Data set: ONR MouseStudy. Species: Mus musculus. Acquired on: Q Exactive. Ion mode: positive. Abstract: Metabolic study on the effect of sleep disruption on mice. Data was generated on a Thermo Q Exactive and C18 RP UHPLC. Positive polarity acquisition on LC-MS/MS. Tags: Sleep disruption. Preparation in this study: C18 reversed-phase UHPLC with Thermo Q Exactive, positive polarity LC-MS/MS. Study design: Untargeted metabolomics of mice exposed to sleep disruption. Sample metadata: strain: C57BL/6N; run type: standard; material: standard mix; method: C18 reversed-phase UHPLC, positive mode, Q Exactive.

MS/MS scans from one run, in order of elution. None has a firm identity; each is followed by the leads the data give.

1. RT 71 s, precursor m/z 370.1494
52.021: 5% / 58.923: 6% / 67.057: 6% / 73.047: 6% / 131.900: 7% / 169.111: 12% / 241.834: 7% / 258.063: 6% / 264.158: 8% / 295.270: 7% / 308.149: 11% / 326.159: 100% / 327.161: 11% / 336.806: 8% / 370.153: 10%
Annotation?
Formula candidates: C17H24NO8+ (43% of fragment height). Neutral losses: CO2 to 326.159.

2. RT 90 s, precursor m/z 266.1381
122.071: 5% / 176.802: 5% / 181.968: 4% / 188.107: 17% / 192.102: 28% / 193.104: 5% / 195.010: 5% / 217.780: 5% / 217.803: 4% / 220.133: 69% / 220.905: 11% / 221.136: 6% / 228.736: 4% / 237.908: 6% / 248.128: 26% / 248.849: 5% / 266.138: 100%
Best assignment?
Formula candidates: C14H20NO4+ (45% of fragment height). If right, neutral C14H19NO4, [M+H]+. Assuming C14H20NO4+: fragment formulas: 248.128 C14H18NO3+, 220.133 C13H18NO2+, 192.102 C11H14NO2+, 188.107 C12H14NO+. Neutral losses: H2O to 248.128, CH2O2 to 220.133.

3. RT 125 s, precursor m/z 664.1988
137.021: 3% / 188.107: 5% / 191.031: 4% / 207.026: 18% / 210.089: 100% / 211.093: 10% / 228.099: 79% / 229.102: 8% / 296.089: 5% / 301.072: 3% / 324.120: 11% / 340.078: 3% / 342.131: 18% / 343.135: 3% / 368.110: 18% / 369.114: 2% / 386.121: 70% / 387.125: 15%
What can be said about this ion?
Formula candidates: C32H35NNaO13+ (100% of fragment height).
